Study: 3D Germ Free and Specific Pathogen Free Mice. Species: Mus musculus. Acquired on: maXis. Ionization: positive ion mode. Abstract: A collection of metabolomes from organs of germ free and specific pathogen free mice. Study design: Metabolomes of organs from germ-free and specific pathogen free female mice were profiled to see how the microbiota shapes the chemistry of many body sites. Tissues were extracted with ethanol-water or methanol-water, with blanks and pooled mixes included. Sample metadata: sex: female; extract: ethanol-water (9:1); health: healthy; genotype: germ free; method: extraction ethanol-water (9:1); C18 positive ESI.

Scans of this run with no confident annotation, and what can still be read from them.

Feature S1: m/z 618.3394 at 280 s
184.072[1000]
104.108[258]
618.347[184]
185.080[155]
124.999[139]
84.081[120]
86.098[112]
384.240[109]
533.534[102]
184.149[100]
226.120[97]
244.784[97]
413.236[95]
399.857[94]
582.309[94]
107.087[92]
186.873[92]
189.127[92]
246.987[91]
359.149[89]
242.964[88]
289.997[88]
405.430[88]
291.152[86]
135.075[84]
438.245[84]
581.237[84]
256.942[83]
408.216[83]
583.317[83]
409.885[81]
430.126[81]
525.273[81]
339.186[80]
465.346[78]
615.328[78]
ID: Ion formula probably C30H53NO10P+. Class: Glycerophospholipids. Confidence 0.85.
Peaks:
- 618.347 C30H53NO10P+ (precursor)
- 465.346 C28H50O3P+ (C2H3NO7 lost)
- 408.216 C18H35NO7P+
- 384.240 C20H34NO6+
- 226.120 C8H21NO4P+
- 189.127 C13H17O+
- 185.080 C9H13O4+
- 124.999 C2H6O4P+
- 84.081 C5H10N+

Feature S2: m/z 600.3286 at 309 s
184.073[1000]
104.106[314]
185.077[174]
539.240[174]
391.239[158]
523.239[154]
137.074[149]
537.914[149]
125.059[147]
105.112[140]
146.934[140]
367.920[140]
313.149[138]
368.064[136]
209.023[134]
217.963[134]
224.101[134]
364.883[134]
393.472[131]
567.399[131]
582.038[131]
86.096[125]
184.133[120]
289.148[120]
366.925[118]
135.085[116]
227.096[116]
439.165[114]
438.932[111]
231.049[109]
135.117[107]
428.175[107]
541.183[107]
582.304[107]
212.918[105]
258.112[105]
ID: Ion formula probably C30H51NO9P+.

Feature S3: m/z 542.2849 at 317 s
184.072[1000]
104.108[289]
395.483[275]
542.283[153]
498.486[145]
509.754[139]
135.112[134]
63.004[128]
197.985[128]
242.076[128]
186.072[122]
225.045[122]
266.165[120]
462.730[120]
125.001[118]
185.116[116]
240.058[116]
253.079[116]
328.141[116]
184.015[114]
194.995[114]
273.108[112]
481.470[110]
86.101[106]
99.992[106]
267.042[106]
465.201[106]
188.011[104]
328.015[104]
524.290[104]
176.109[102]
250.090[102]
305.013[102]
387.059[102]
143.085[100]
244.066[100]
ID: Low-mass fragments fit 143.085 C11H11+, 135.112 C5H15N2O2+, 104.108 C5H14NO+. Often a marker: 104.108 (choline); isomers are possible.

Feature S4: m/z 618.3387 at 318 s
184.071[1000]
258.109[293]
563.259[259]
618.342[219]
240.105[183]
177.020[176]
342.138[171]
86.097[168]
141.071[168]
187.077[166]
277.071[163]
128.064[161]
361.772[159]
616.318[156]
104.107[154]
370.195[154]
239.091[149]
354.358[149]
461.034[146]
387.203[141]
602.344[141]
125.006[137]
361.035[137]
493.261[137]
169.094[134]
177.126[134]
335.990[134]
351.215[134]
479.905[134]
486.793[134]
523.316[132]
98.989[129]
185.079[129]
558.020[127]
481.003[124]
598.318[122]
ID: Ion formula probably C30H53NO10P+.

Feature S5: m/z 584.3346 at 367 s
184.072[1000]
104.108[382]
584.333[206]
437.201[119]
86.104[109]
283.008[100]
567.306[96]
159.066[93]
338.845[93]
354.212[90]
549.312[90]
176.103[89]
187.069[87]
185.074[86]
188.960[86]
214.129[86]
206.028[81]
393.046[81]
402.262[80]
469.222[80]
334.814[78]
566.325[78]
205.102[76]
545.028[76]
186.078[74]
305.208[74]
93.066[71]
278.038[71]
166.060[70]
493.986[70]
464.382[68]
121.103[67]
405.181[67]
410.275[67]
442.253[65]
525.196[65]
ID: Tentatively the lipid PC 22:5 (C30H50NO8P, [M+H]+). Confidence 0.59.
Peaks:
- 584.333 C30H51NO8P+ (precursor)
- 567.306 C30H48O8P+ (NH3 lost)
- 566.325 C30H49NO7P+ (H2O lost)
- 205.102 C16H13+
- 159.066 C7H11O4+
- 104.108 C5H14NO+

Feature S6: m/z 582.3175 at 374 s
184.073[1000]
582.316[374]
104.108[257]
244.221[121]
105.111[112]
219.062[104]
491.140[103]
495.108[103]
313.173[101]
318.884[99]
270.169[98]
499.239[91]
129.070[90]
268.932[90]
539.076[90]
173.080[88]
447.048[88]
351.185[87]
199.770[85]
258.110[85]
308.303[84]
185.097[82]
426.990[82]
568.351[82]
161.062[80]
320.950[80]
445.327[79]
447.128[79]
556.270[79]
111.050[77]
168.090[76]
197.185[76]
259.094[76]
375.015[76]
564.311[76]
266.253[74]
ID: Tentatively the lipid PC 22:5;O (C30H50NO9P, [M+H-H2O]+). Confidence 0.57.
Peaks:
- 582.316 C30H49NO8P+ (precursor)
- 564.311 C30H47NO7P+ (H2O lost)
- 270.169 C14H24NO4+
- 259.094 C8H20O7P+
- 258.110 C8H21NO6P+
- 219.062 C5H16O7P+
- 173.080 C8H13O4+
- 129.070 C10H9+
- 104.108 C5H14NO+

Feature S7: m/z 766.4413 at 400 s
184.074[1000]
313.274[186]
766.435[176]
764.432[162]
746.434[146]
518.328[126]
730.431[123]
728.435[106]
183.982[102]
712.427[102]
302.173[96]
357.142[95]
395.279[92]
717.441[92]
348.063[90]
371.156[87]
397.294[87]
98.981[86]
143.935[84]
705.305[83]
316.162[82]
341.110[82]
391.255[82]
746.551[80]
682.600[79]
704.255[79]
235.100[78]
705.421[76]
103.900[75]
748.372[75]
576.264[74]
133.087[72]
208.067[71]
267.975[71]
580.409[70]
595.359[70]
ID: Mass differences fit HF to 746.434. Low-mass fragments fit 133.087 C6H13O3+.

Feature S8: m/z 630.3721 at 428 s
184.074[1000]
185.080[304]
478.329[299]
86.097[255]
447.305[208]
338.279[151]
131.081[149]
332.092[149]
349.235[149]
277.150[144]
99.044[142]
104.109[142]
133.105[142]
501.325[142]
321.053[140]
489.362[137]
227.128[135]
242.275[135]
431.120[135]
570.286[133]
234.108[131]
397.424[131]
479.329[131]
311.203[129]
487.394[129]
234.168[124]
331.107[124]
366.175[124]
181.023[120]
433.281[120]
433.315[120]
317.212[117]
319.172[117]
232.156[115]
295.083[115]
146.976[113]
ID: Low-mass fragments fit 131.081 C5H11N2O2+, 99.044 C5H7O2+, 86.097 C5H12N+.

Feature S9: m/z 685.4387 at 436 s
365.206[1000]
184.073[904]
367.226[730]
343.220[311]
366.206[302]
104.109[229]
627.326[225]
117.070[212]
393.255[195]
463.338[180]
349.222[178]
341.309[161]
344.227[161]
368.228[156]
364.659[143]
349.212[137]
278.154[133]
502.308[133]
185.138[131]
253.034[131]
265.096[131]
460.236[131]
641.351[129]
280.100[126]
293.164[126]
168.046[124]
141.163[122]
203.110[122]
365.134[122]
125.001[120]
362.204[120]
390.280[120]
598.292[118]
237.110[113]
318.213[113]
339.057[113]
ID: Low-mass fragments fit 141.163 C10H21+, 117.070 C9H9+.

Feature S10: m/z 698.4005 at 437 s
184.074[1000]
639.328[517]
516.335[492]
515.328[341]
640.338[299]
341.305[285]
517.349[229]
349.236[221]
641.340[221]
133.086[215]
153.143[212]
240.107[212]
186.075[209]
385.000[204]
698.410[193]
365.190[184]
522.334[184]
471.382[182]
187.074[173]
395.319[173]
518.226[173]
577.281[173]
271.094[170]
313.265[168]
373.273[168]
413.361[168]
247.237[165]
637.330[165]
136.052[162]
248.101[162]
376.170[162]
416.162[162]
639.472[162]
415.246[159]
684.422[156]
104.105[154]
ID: Mass differences fit C3H9N to 639.328. Low-mass fragments fit 133.086 C6H13O3+. Often a marker: 133.086 (polyethylene glycol unit); isomers are possible.

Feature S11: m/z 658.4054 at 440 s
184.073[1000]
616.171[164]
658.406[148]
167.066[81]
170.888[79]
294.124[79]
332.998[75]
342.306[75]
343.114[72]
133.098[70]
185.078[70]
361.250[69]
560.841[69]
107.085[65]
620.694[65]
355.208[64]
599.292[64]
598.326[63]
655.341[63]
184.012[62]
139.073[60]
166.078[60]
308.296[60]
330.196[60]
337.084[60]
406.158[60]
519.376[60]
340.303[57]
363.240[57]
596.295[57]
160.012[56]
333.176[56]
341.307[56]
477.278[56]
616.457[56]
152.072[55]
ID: Tentatively the lipid PS O-28:4 (C34H60NO9P, [M+H]+). Confidence 0.57.
Peaks:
- 658.406 C34H61NO9P+ (precursor)
- 343.114 C12H24O9P+
- 308.296 C20H38NO+
- 294.124 C15H21NO3P+
- 107.085 C8H11+

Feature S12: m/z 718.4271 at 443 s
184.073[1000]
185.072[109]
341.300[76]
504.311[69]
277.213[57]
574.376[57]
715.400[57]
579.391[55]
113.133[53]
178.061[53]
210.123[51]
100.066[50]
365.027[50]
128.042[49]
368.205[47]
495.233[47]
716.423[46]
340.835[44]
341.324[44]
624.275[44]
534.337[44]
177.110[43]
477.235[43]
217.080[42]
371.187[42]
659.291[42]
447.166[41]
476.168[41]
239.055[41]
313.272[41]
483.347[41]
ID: Ion formula probably C36H65NO11P+. Confidence 0.57.
Peaks:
- 579.391 C33H55O8+ (C3H10NO3P lost)
- 574.376 C33H52NO7+ (C3H13O4P lost)
- 534.337 C23H53NO10P+ (C13H12O lost)
- 504.311 C25H47NO7P+
- 495.233 C22H40O10P+
- 476.168 C20H31NO10P+
- 371.187 C22H27O5+
- 368.205 C19H30NO6+
- 313.272 C19H37O3+
- 239.055 C11H11O6+
- 113.133 C8H17+

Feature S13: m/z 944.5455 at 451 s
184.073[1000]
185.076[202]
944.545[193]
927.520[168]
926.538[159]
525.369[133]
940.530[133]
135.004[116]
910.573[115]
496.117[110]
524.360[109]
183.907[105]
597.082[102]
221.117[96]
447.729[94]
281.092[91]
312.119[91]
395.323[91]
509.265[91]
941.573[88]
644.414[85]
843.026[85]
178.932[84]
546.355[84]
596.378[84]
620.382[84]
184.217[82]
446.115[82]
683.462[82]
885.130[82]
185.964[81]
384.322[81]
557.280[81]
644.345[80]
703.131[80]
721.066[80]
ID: Mass differences fit NH3 to 927.520, H2O to 926.538.

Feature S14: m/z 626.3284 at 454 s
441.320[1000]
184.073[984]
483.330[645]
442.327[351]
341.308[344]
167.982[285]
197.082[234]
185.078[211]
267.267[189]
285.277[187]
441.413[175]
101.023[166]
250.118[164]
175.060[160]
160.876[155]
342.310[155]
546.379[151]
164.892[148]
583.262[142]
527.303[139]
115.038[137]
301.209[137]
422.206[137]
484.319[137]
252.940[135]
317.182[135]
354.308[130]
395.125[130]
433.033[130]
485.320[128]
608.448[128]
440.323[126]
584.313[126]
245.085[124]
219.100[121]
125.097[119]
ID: Low-mass fragments fit 125.097 C8H13O+, 101.023 C4H5O3+.

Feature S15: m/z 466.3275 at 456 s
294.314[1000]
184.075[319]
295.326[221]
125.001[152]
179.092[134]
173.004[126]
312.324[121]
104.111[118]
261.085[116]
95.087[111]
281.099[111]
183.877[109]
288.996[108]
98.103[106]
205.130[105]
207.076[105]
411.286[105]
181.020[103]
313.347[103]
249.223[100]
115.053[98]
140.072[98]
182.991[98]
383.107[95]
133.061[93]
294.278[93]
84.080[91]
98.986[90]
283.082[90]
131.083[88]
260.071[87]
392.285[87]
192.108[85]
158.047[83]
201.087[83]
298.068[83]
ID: Ion formula probably C23H49NO6P+.

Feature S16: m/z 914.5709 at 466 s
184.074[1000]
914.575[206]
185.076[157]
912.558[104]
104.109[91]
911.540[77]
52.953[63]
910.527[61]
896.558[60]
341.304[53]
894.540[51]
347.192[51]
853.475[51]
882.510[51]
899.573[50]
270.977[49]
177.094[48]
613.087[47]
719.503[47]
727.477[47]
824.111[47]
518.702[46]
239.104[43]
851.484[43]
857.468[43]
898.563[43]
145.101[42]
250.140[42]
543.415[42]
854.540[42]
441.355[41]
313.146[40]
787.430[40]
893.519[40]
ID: Ion formula probably C48H85NO13P+. Confidence 0.57.
Possible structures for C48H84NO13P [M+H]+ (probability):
- CCCCCc1oc(CCCCCCCCC(=O)OC(COC(=O)CCCC=CCC2C(O)CC(O)OC2C=CC(O)CCCCC)COP(=O)([O-])OCC[N+](C)(C)C)c(C)c1C (4%)
- CCCCCc1oc(CCCCCCCCC(=O)OCC(COP(=O)([O-])OCC[N+](C)(C)C)OC(=O)CCCC=CCC2C(O)CC(O)OC2C=CC(O)CCCCC)c(C)c1C (4%)
- CCCCCC(O)C=CC1OC(O)CC(O)C1CC=CCCCC(=O)OC(COC(=O)CCCCCCCCCCc1oc(CCC)c(C)c1C)COP(=O)([O-])OCC[N+](C)(C)C (4%)
- something else (88%)
Peaks:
- 914.575 C48H85NO13P+ (precursor)
- 727.477 C36H72O12P+ (C12H13NO lost)
- 543.415 C31H60O5P+
- 441.355 C26H49O5+
- 341.304 C21H41O3+
- 239.104 C9H20O5P+
- 145.101 C11H13+
